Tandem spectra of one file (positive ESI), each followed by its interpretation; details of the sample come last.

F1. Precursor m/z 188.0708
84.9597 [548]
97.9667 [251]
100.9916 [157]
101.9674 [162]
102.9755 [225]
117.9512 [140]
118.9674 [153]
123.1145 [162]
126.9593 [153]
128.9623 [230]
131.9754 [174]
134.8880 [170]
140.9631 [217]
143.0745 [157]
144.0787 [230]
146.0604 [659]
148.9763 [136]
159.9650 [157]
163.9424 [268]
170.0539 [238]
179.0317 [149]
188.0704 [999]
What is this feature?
Ion formula C11H10NO2+; adduct and structure open. Some main peaks are unassigned, so the spectrum may be mixed. Retention time: 0.6 min.

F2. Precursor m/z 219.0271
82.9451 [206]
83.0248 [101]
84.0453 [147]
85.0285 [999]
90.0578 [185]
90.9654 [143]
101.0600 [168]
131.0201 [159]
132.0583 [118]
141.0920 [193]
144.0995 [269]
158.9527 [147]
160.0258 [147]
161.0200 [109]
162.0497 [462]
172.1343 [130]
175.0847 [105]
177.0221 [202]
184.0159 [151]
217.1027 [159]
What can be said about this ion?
Small ions: 85.0285 C4H5O2+. Retention time: 0.3 min.

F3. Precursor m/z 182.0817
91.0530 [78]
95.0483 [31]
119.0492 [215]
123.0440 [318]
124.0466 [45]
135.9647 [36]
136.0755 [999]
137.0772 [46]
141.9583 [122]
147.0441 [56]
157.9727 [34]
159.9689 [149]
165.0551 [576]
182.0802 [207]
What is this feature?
C9H11NO3, seen as [M+H]+; assigned to Tyrosine, NC(Cc1ccc(O)cc1)C(=O)O. This scan alone may not settle the call. Confidence 0.91. Retention time: 0.4 min.
Structure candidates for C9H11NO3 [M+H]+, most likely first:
91% Tyrosine, NC(Cc1ccc(O)cc1)C(=O)O
9% something else
Fragment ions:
m/z 182.0802 precursor
m/z 165.0551 C9H9O3+ (loss of NH3)
m/z 147.0441 C9H7O2+ (loss of H2O + NH3)
m/z 136.0755 C8H10NO+ tyrosine immonium
m/z 123.0440 C7H7O2+ (loss of C2H5NO)
m/z 119.0492 C8H7O+ (loss of CH5NO2)

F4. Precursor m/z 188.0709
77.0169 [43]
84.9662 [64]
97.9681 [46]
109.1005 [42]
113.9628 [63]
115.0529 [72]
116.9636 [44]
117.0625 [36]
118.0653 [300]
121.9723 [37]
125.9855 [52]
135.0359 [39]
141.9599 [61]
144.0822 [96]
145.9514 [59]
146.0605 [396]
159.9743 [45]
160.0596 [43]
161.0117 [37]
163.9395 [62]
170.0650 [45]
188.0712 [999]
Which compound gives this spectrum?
Ion formula C11H10NO2+; adduct and structure open. Retention time: 0.8 min.

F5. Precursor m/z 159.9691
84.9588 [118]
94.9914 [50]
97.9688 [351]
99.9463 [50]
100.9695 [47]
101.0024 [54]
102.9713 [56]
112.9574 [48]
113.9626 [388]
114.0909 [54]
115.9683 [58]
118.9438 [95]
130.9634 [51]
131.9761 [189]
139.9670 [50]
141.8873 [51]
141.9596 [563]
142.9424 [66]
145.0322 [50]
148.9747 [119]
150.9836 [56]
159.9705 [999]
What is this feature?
Likely inorganic or metal-containing ion. Confidence 0.80. Retention time: 0.6 min.

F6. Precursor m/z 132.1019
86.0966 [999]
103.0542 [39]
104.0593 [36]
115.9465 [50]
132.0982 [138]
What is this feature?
Tentatively Leucine, CC(C)CC(N)C(=O)O or a related isomer (C6H13NO2, [M+H]+). Confidence 0.58. Retention time: 0.9 min.
Structure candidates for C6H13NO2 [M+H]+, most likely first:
58% Leucine, CC(C)CC(N)C(=O)O
42% something else
Fragment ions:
m/z 86.0966 C5H12N+ (loss of CH2O2)

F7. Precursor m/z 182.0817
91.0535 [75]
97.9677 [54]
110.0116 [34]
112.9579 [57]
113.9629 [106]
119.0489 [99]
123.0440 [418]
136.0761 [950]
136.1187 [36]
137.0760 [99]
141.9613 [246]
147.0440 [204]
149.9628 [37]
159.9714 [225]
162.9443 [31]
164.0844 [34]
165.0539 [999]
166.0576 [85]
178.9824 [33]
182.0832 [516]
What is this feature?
Candidate ion formulas, none certain: C9H12NO3+ (score 0.84, explains 35%). If right, neutral C9H11NO3, [M+H]+. If C9H12NO3+: main product ions: 165.0539 C9H9O3+, 147.0440 C9H7O2+, 136.0761 C8H10NO+, 123.0440 C7H7O2+, 119.0489 C8H7O+, 91.0535 C7H7+. Precursor loses H2O + NH3 to 147.0440, CH2O2 to 136.0761. Retention time: 0.4 min.

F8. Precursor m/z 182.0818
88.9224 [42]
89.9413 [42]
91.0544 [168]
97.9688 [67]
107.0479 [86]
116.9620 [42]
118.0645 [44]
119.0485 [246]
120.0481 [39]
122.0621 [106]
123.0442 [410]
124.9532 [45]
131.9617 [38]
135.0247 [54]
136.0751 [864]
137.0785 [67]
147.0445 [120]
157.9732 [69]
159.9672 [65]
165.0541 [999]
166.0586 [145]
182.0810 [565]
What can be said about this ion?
Likely Tyrosine, NC(Cc1ccc(O)cc1)C(=O)O (C9H11NO3, [M+H]+). Confidence 0.87. Retention time: 0.3 min.
Structure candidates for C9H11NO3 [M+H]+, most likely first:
87% Tyrosine, NC(Cc1ccc(O)cc1)C(=O)O
13% something else
Fragment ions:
m/z 182.0810 precursor
m/z 165.0541 C9H9O3+ (loss of NH3)
m/z 147.0445 C9H7O2+ (loss of H2O + NH3)
m/z 136.0751 C8H10NO+ tyrosine immonium
m/z 123.0442 C7H7O2+ (loss of C2H5NO)
m/z 119.0485 C8H7O+ (loss of CH5NO2)
m/z 118.0645 C8H8N+ (loss of CH2O2 + H2O)
m/z 91.0544 C7H7+ benzyl/tropylium

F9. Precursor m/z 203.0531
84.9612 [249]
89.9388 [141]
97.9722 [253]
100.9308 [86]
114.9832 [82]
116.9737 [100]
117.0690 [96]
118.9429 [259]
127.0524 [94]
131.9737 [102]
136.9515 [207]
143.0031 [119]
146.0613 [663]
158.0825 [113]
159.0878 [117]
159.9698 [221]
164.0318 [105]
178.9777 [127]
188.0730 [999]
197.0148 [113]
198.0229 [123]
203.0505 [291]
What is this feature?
Ion formula probably C12H11OS+. Possibly formed in the source. Some main peaks are unassigned, so the spectrum may be mixed. Retention time: 0.6 min.

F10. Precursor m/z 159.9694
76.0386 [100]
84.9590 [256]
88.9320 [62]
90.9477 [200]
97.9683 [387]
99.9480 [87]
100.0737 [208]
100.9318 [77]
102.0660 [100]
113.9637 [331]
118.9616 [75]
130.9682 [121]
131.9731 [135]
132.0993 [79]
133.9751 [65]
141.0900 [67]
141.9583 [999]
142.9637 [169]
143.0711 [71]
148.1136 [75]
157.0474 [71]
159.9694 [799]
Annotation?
Likely inorganic or metal-containing ion. Confidence 0.65. Retention time: 0.5 min.

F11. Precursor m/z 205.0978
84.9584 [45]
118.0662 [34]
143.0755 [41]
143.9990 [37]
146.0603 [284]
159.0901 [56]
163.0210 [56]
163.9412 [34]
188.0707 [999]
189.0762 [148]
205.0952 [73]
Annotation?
C11H13N2O2+; most likely C11H12N2O2 as [M+H]+. No structure assigned. This scan alone may not settle the call. Confidence 0.78. Retention time: 0.7 min.
Structure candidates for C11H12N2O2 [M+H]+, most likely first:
24% Tryptophan, NC(Cc1c[nH]c2ccccc12)C(=O)O
76% something else
Fragment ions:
m/z 205.0952 precursor
m/z 188.0707 C11H10NO2+ (loss of NH3)
m/z 146.0603 C9H8NO+ (loss of C2H5NO)

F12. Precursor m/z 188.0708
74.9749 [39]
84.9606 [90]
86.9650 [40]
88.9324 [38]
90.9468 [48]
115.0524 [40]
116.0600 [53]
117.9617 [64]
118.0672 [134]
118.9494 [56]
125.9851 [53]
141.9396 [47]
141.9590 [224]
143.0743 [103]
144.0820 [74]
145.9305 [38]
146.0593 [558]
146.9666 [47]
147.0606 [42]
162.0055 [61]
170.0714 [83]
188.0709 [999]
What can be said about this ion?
Ion formula C11H10NO2+; adduct and structure open. Retention time: 0.8 min.

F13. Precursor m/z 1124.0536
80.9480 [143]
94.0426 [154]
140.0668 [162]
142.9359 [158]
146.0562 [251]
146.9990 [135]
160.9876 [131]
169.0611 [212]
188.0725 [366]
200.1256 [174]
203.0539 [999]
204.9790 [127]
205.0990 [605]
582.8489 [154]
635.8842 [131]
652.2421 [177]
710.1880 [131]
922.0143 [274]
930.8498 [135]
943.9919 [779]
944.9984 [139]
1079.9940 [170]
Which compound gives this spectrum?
Precursor loses C6H12O6 to 943.9919. Small ions: 169.0611 C7H9N2O3+. Retention time: 0.6 min.

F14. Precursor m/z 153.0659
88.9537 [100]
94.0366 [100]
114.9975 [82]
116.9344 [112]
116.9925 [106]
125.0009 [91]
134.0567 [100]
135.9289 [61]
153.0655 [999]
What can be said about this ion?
C7H9N2O2+; most likely C7H8N2O2 as [M+H]+. No structure assigned. Retention time: 0.7 min.

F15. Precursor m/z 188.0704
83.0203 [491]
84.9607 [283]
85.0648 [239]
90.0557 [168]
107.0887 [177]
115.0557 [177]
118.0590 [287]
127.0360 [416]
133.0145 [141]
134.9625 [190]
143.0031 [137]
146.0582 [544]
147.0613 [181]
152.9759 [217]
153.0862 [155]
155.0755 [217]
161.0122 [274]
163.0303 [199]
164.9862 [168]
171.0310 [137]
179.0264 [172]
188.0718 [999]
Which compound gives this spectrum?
Ion formula C11H10NO2+; adduct and structure open. This scan alone may not settle the call. Some main peaks are unassigned, so the spectrum may be mixed. Retention time: 0.6 min.

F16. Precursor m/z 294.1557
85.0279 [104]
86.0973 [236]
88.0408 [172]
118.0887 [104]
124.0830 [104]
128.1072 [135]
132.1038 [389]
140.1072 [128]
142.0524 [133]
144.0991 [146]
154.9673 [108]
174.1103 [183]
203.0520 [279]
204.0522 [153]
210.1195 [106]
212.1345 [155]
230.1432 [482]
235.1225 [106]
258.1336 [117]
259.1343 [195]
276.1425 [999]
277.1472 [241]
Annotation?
Ion formula C12H24NO7+; adduct and structure open. This scan alone may not settle the call. Some main peaks are unassigned, so the spectrum may be mixed. Retention time: 0.4 min.

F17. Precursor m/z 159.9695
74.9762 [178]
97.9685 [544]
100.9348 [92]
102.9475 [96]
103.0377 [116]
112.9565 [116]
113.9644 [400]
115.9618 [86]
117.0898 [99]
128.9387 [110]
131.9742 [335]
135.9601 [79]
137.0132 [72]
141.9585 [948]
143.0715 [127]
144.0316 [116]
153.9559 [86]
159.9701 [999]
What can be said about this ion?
Likely inorganic or metal-containing ion. Confidence 0.80. Retention time: 0.5 min.

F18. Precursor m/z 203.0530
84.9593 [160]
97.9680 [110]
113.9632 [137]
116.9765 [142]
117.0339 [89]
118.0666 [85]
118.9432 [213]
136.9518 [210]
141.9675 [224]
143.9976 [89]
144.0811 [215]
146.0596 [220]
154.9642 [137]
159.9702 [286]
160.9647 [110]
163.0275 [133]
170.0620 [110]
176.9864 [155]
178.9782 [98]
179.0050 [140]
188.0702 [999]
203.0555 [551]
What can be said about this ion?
Unassigned. Retention time: 0.6 min.

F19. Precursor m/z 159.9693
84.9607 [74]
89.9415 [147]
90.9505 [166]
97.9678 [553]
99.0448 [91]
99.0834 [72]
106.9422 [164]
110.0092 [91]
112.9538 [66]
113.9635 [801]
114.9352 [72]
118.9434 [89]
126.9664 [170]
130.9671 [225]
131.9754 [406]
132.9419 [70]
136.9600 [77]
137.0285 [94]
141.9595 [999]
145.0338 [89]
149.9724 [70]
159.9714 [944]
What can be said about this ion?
Likely inorganic or metal-containing ion. Confidence 0.80. Retention time: 0.6 min.

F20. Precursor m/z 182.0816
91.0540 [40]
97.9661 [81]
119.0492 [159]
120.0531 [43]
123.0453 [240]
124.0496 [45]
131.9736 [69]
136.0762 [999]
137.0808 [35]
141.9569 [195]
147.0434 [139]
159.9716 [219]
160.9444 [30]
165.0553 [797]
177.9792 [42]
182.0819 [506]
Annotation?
Candidate ion formulas, none certain: C9H12NO3+ (score 0.88, explains 37%). If right, neutral C9H11NO3, [M+H]+. If C9H12NO3+: main product ions: 165.0553 C9H9O3+, 147.0434 C9H7O2+, 136.0762 C8H10NO+, 119.0492 C8H7O+, 91.0540 C7H7+. Precursor loses NH3 to 165.0553, H2O + NH3 to 147.0434, CH2O2 to 136.0762. Retention time: 0.4 min.

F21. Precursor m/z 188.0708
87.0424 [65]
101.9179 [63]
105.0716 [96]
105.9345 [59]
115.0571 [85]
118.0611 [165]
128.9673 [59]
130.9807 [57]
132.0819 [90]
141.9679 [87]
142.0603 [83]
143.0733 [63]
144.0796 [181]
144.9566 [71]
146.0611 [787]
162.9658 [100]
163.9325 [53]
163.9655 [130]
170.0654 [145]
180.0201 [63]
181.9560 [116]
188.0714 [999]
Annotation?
Ion formula C11H10NO2+; adduct and structure open. Retention time: 0.8 min.

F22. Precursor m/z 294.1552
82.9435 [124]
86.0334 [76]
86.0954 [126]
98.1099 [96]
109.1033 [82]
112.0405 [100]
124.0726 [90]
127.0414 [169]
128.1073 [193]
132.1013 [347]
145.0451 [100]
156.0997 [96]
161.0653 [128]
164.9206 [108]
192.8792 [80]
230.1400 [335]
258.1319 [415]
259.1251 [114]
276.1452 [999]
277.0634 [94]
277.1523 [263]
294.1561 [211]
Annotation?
C12H24NO7+; most likely C12H23NO7 as [M+H]+. No structure assigned. Confidence 0.78. Retention time: 0.5 min.
Fragment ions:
m/z 294.1561 precursor
m/z 276.1452 C12H22NO6+ (loss of H2O)
m/z 132.1013 C6H14NO2+ (loss of C6H10O5)
m/z 128.1073 C7H14NO+ (loss of C5H10O6)
m/z 127.0414 C9H5N+•

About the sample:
Species: Homo sapiens
Mass spectrometer: maXis 4G
Study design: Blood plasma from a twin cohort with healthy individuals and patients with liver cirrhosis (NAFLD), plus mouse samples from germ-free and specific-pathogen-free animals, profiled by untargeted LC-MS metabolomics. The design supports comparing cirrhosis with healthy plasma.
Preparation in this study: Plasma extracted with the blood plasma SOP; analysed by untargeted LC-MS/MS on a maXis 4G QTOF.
Material: blood plasma
Clinical group: healthy
Title: Nobel twin study blood plasma
Tags: blood, serum, twins, NAFLD, Cirrhosis
MassIVE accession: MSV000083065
